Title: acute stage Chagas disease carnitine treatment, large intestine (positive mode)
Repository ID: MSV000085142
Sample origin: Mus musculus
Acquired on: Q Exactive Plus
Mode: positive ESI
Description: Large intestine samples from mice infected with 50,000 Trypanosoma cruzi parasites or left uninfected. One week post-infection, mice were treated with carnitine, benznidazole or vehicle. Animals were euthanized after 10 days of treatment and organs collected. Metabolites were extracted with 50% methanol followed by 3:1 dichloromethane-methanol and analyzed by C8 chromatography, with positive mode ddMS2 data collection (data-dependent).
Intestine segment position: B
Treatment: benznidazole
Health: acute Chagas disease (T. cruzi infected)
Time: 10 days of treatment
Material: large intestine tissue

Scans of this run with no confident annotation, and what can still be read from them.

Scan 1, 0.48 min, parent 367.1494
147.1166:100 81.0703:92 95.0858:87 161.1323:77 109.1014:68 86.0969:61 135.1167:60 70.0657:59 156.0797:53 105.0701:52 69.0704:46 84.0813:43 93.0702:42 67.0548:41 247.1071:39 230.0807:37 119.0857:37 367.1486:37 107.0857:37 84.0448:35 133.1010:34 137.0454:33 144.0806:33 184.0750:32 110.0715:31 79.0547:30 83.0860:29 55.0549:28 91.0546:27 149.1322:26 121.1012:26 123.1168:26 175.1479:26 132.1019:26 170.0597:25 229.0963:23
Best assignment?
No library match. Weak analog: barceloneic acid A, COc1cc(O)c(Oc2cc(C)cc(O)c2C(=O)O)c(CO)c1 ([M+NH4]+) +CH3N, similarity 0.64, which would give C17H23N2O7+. Ranked ion formulas (unconfirmed): C17H23N2O7+ 0.22. By mass alone: 161.1323 C12H17+, 149.1322 C11H17+, 147.1166 C11H15+, 144.0806 C10H10N+, 135.1167 C10H15+, 133.1010 C10H13+, 123.1168 C9H15+, 121.1012 C9H13+, 119.0857 C9H11+, 110.0715 C5H8N3+, 109.1014 C8H13+, 107.0857 C8H11+, 105.0701 C8H9+, 95.0858 C7H11+, 93.0702 C7H9+, 91.0546 C7H7+, 86.0969 C5H12N+, 84.0813 C5H10N+, 84.0448 C4H6NO+, 83.0860 C6H11+, 81.0703 C6H9+, 79.0547 C6H7+, 70.0657 C4H8N+, 69.0704 C5H9+, 67.0548 C5H7+, 55.0549 C4H7+. Commonly read as 110.0715 (histidine immonium), 91.0546 (benzyl or tropylium), 84.0813 (lysine or pipecolate immonium), though other structures fit.

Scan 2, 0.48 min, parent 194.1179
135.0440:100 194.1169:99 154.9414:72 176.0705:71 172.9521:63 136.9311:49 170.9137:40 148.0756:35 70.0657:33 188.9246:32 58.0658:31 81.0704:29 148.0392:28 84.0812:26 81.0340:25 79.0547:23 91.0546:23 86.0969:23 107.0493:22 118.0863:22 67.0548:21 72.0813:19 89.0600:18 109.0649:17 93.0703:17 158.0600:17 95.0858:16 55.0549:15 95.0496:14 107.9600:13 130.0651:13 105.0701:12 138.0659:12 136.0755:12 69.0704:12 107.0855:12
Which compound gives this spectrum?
Likely formula C11H15NO2 ([M+H]+, ion C11H16NO2+). (p = 0.81).
Peak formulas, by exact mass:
- 194.1169 precursor
- 148.0756 C9H10NO+ (C2H6O lost)
- 136.0755 C8H10NO+ (C3H6O lost)
- 135.0440 C8H7O2+ (C3H9N lost)
- 130.0651 C9H8N+ (C2H8O2 lost)
- 118.0863 C5H12NO2+ (C6H4 lost)
- 109.0649 C7H9O+ (C4H7NO lost)
- 107.0855 C8H11+ (C3H5NO2 lost)
- 107.0493 C7H7O+ (C4H9NO lost)
- 105.0701 C8H9+ (C3H7NO2 lost)
- 95.0858 C7H11+ (C4H5NO2 lost)
- 95.0496 C6H7O+ (C5H9NO lost)
- 93.0703 C7H9+
- 91.0546 C7H7+
- 86.0969 C5H12N+
- 84.0812 C5H10N+
- 81.0704 C6H9+
- 81.0340 C5H5O+
- 79.0547 C6H7+
- 72.0813 C4H10N+
- 70.0657 C4H8N+
- 69.0704 C5H9+
- 67.0548 C5H7+
- 58.0658 C3H8N+
- 55.0549 C4H7+

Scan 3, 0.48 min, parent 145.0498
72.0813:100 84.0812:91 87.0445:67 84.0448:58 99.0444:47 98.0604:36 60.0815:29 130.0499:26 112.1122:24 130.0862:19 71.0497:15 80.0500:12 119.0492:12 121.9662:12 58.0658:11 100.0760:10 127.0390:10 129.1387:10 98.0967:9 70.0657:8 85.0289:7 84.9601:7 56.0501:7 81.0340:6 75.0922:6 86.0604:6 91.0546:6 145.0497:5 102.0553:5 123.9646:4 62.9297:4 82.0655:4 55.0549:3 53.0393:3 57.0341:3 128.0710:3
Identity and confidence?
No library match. No formula scored well. Mass differences fit CH2O2 to 99.0444, C2H2O3 to 71.0497. By mass alone: 99.0444 C5H7O2+, 91.0546 C7H7+, 87.0445 C4H7O2+, 85.0289 C4H5O2+, 84.0448 C4H6NO+, 81.0340 C5H5O+, 80.0500 C5H6N+, 71.0497 C4H7O+. Commonly read as 84.0448 (glutamate or glutamine fragment), though other structures fit.

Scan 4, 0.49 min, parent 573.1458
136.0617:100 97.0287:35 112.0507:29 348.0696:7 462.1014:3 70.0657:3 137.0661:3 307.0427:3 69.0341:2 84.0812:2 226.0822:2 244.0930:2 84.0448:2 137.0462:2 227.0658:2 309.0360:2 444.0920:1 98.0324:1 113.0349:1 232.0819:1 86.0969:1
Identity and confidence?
Tentatively Nc1ccn(C2OC(CO)C(O)C2OP(=O)(O)OCC2OC(n3cnc4c(N)ncnc43)C(O)C2O)c(=O)n1 or a related isomer (C19H25N8O11P, [M+H]+). (p = 0.53).
Candidates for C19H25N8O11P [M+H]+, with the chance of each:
- 30% Nc1ccn(C2OC(COP(=O)(O)OC3C(CO)OC(n4cnc5c(N)ncnc54)C3O)C(O)C2O)c(=O)n1
- 14% Nc1ccn(C2OC(CO)C(O)C2OP(=O)(O)OCC2OC(n3cnc4c(N)ncnc43)C(O)C2O)c(=O)n1
- 12% CpA, Nc1ccn(C2OC(CO)C(OP(=O)(O)OCC3OC(n4cnc5c(N)ncnc54)C(O)C3O)C2O)c(=O)n1
- 7% Nc1ccn(C2OC(COP(=O)(O)OC3C(O)C(CO)OC3n3cnc4c(N)ncnc43)C(O)C2O)c(=O)n1
- 37% other
Peak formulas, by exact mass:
- 112.0507 C4H6N3O+
- 97.0287 C5H5O2+

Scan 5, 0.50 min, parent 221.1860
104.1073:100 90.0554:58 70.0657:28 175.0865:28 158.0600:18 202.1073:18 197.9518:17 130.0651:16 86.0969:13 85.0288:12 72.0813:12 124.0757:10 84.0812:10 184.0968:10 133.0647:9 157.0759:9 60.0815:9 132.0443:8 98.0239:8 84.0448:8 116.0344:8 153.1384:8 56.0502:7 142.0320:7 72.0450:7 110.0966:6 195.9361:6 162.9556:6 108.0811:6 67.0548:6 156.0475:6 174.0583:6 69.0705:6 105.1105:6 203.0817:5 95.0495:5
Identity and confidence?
Ion formula probably C10H25N2O3+. (p = 0.53).
Peak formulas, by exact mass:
- 153.1384 C9H17N2+ (CH8O3 lost)
- 110.0966 C7H12N+
- 108.0811 C7H10N+
- 104.1073 C5H14NO+
- 95.0495 C6H7O+
- 90.0554 C3H8NO2+
- 86.0969 C5H12N+
- 85.0288 C4H5O2+
- 84.0812 C5H10N+
- 84.0448 C4H6NO+
- 72.0813 C4H10N+
- 72.0450 C3H6NO+
- 70.0657 C4H8N+
- 69.0705 C5H9+
- 67.0548 C5H7+
- 60.0815 C3H10N+
- 56.0502 C3H6N+

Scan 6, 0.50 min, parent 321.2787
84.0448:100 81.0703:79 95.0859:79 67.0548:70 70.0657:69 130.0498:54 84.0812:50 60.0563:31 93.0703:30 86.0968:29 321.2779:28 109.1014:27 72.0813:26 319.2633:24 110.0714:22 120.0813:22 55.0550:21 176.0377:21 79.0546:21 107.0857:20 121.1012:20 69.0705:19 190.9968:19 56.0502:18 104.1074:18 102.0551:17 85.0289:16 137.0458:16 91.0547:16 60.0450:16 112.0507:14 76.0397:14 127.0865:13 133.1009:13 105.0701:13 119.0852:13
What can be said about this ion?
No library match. No formula scored well. By mass alone: 133.1009 C10H13+, 121.1012 C9H13+, 120.0813 C8H10N+, 119.0852 C9H11+, 112.0507 C4H6N3O+, 110.0714 C5H8N3+, 109.1014 C8H13+, 107.0857 C8H11+, 105.0701 C8H9+, 104.1074 C5H14NO+, 102.0551 C4H8NO2+, 95.0859 C7H11+, 93.0703 C7H9+, 91.0547 C7H7+, 86.0968 C5H12N+, 85.0289 C4H5O2+, 84.0812 C5H10N+, 84.0448 C4H6NO+, 81.0703 C6H9+, 79.0546 C6H7+, 76.0397 C2H6NO2+, 72.0813 C4H10N+, 70.0657 C4H8N+, 69.0705 C5H9+, 67.0548 C5H7+, 60.0450 C2H6NO+, 56.0502 C3H6N+, 55.0550 C4H7+. Commonly read as 120.0813 (phenylalanine immonium), 110.0714 (histidine immonium), 104.1074 (choline), though other structures fit.

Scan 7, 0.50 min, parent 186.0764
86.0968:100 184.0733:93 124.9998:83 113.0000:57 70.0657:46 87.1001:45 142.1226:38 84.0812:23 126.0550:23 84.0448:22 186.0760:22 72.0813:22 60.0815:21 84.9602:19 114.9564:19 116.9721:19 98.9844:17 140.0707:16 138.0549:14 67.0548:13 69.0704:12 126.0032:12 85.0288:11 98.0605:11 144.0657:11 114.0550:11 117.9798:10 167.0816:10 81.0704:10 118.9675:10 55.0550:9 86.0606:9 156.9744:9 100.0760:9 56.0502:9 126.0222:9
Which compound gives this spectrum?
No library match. No formula scored well. Mass differences fit C2H2O to 144.0657, CH2O2 to 140.0707, C2H4O2 to 126.0550. By mass alone: 144.0657 C6H10NO3+, 114.0550 C5H8NO2+, 100.0760 C5H10NO+, 98.0605 C5H8NO+, 86.0606 C4H8NO+, 85.0288 C4H5O2+, 84.0812 C5H10N+, 84.0448 C4H6NO+, 81.0704 C6H9+, 72.0813 C4H10N+, 70.0657 C4H8N+, 69.0704 C5H9+, 67.0548 C5H7+, 60.0815 C3H10N+, 56.0502 C3H6N+, 55.0550 C4H7+. Commonly read as 84.0812 (lysine or pipecolate immonium), 84.0448 (glutamate or glutamine fragment), 70.0657 (proline immonium), though other structures fit.

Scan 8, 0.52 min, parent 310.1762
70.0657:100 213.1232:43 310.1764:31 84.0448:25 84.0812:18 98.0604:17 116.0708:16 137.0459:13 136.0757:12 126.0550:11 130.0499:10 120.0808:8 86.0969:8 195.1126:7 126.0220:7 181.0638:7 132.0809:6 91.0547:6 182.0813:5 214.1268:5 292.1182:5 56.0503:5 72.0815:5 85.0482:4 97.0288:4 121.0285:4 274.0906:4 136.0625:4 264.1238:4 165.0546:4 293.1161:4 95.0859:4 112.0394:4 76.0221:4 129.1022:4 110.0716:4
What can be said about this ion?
Tentatively Pro-Pro-Pro, O=C(O)C1CCCN1C(=O)C1CCCN1C(=O)C1CCCN1 or a related isomer (C15H23N3O4, [M+H]+). Likely class: Polypeptides. (p = 0.66).
Candidates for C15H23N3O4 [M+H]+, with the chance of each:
- 66% Pro-Pro-Pro, O=C(O)C1CCCN1C(=O)C1CCCN1C(=O)C1CCCN1
- 34% other
Peak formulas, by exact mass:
- 310.1764 precursor
- 264.1238 C14H18NO4+ (CH6N2 lost)
- 213.1232 C10H17N2O3+ (C5H7NO lost)
- 195.1126 C10H15N2O2+
- 182.0813 C9H12NO3+
- 165.0546 C9H9O3+
- 136.0757 C8H10NO+
- 132.0809 C9H10N+
- 130.0499 C5H8NO3+
- 126.0550 C6H8NO2+
- 121.0285 C7H5O2+
- 120.0808 C8H10N+
- 116.0708 C5H10NO2+
- 98.0604 C5H8NO+
- 97.0288 C5H5O2+
- 91.0547 C7H7+
- 86.0969 C5H12N+
- 84.0812 C5H10N+
- 84.0448 C4H6NO+
- 72.0815 C4H10N+
- 70.0657 C4H8N+
- 56.0503 C3H6N+

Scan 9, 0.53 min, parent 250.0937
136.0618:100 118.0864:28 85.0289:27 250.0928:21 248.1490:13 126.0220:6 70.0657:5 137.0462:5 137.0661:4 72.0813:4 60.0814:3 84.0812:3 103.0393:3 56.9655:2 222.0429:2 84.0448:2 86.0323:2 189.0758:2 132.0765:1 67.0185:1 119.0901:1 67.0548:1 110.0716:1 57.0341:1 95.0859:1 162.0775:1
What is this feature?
Ion formula probably C9H16NO7+. May be an in-source fragment. (p = 0.86).
Peak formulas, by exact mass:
- 250.0928 precursor
- 136.0618 C4H10NO4+
- 118.0864 C5H12NO2+
- 85.0289 C4H5O2+
- 70.0657 C4H8N+

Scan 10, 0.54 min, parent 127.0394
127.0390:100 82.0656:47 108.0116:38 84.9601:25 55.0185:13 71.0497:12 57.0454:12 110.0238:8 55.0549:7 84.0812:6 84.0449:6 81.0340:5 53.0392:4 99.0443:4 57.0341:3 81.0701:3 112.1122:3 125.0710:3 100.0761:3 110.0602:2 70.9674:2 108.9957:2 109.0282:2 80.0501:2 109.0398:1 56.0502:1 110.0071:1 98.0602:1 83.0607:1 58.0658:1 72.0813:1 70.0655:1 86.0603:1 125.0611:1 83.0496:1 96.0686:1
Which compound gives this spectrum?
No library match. No formula scored well. Mass differences fit CH2O2 to 81.0340. By mass alone: 99.0443 C5H7O2+, 81.0340 C5H5O+, 71.0497 C4H7O+, 57.0454 C2H5N2+, 57.0341 C3H5O+, 55.0549 C4H7+, 55.0185 C3H3O+, 53.0392 C4H5+.

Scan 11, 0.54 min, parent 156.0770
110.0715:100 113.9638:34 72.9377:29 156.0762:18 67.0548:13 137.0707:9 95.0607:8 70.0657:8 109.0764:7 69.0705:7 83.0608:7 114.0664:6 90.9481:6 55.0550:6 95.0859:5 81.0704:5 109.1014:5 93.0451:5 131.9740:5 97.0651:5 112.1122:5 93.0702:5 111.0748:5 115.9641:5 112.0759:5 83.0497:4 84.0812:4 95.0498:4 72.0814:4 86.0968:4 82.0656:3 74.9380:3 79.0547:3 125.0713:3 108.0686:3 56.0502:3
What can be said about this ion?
[M+H]+ of C6H9N3O2, probably histidine, NC(Cc1c[nH]cn1)C(=O)O. Likely class: Carboxylic acids and derivatives. (p = 0.84).
Candidates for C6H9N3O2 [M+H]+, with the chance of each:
- 84% histidine, NC(Cc1c[nH]cn1)C(=O)O
- 16% other
Peak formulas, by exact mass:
- 156.0762 precursor
- 114.0664 C4H8N3O+ (C2H2O lost)
- 110.0715 C5H8N3+ histidine immonium
- 95.0607 C5H7N2+ (CH3NO2 lost)
- 93.0451 C5H5N2+ (CH5NO2 lost)
- 84.0812 C5H10N+ (CN2O2 lost)
- 83.0608 C4H7N2+ (piece *Cc1c[nH]cn1)
- 83.0497 C5H7O+ (CH3N3O lost)
- 70.0657 C4H8N+ (C2H2N2O2 lost)
- 69.0705 C5H9+ (CHN3O2 lost)
- 67.0548 C5H7+ (CH3N3O2 lost)
- 55.0550 C4H7+

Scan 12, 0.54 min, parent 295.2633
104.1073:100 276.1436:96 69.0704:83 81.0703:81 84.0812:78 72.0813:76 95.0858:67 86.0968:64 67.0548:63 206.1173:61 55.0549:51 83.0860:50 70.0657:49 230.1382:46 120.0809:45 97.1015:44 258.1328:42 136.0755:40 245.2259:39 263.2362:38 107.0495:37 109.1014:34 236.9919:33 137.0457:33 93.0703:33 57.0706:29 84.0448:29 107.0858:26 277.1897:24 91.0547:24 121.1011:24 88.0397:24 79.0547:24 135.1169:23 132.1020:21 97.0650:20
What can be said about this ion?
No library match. No formula scored well. By mass alone: 135.1169 C10H15+, 121.1011 C9H13+, 109.1014 C8H13+, 107.0858 C8H11+, 97.1015 C7H13+, 97.0650 C6H9O+, 95.0858 C7H11+, 93.0703 C7H9+, 91.0547 C7H7+, 88.0397 C3H6NO2+, 86.0968 C5H12N+, 84.0812 C5H10N+, 84.0448 C4H6NO+, 83.0860 C6H11+, 81.0703 C6H9+, 79.0547 C6H7+, 72.0813 C4H10N+, 70.0657 C4H8N+, 69.0704 C5H9+, 67.0548 C5H7+, 57.0706 C4H9+, 55.0549 C4H7+. Commonly read as 91.0547 (benzyl or tropylium), 86.0968 (leucine or isoleucine immonium), 84.0812 (lysine or pipecolate immonium), though other structures fit.

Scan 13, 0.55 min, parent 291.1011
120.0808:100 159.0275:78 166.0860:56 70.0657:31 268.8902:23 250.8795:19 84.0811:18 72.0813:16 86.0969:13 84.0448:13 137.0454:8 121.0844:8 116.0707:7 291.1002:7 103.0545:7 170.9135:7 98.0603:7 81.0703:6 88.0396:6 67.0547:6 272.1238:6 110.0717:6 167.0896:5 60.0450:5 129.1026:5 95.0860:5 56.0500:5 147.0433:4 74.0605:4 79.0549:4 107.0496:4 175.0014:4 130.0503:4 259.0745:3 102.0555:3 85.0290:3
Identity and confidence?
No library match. No formula scored well. By mass alone: 120.0808 C8H10N+, 116.0707 C5H10NO2+, 110.0717 C5H8N3+, 103.0545 C8H7+, 98.0603 C5H8NO+, 88.0396 C3H6NO2+, 86.0969 C5H12N+, 84.0811 C5H10N+, 84.0448 C4H6NO+, 81.0703 C6H9+, 72.0813 C4H10N+, 70.0657 C4H8N+, 67.0547 C5H7+. Commonly read as 120.0808 (phenylalanine immonium), 84.0811 (lysine or pipecolate immonium), 70.0657 (proline immonium), though other structures fit.

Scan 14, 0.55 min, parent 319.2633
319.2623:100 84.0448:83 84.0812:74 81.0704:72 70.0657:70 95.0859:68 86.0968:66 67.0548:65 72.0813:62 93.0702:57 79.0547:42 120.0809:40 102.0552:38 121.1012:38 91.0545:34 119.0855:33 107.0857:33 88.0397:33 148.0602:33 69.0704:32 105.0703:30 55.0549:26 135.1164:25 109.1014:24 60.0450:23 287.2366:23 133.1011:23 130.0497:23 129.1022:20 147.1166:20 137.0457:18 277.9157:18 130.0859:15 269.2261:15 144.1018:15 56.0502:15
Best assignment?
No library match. No formula scored well. Mass differences fit CH4O to 287.2366. By mass alone: 147.1166 C11H15+, 135.1164 C10H15+, 133.1011 C10H13+, 121.1012 C9H13+, 119.0855 C9H11+, 109.1014 C8H13+, 107.0857 C8H11+, 105.0703 C8H9+, 102.0552 C4H8NO2+, 95.0859 C7H11+, 93.0702 C7H9+, 91.0545 C7H7+, 88.0397 C3H6NO2+, 86.0968 C5H12N+, 84.0812 C5H10N+, 84.0448 C4H6NO+, 81.0704 C6H9+, 79.0547 C6H7+, 72.0813 C4H10N+, 70.0657 C4H8N+, 69.0704 C5H9+, 67.0548 C5H7+, 60.0450 C2H6NO+, 56.0502 C3H6N+, 55.0549 C4H7+. Commonly read as 91.0545 (benzyl or tropylium), 86.0968 (leucine or isoleucine immonium), 84.0812 (lysine or pipecolate immonium), though other structures fit.

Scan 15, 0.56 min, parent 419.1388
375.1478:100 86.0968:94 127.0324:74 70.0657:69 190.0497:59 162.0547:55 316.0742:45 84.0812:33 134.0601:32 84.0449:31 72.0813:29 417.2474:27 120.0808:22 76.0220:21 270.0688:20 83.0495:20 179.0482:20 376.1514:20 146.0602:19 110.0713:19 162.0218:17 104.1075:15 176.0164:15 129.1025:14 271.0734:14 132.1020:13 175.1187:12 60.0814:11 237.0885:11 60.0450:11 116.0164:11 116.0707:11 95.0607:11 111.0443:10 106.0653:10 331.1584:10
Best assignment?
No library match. Ranked ion formulas (unconfirmed): C19H23N4O5S+ 0.53. If right, neutral C19H22N4O5S, [M+H]+. Assuming C19H23N4O5S+: main product ions: 375.1478 C18H23N4O3S+, 331.1584 C17H23N4OS+, 237.0885 C11H13N2O4+, 190.0497 C10H8NO3+, 176.0164 C9H6NOS+, 175.1187 C6H15N4O2+, 162.0547 C9H8NO2+, 162.0218 C5H8NO3S+, 146.0602 C9H8NO+, 134.0601 C8H8NO+, 132.1020 C6H14NO2+, 129.1025 C6H13N2O+, 127.0324 C5H7N2S+, 120.0808 C8H10N+, 116.0707 C5H10NO2+, 116.0164 C4H6NOS+, 111.0443 C6H7O2+, 110.0713 C5H8N3+, 106.0653 C7H8N+, 104.1075 C5H14NO+, 95.0607 C5H7N2+, 86.0968 C5H12N+, 84.0812 C5H10N+, 84.0449 C4H6NO+, 83.0495 C5H7O+, 76.0220 C2H6NS+, 72.0813 C4H10N+, 70.0657 C4H8N+, 60.0814 C3H10N+, 60.0450 C2H6NO+.
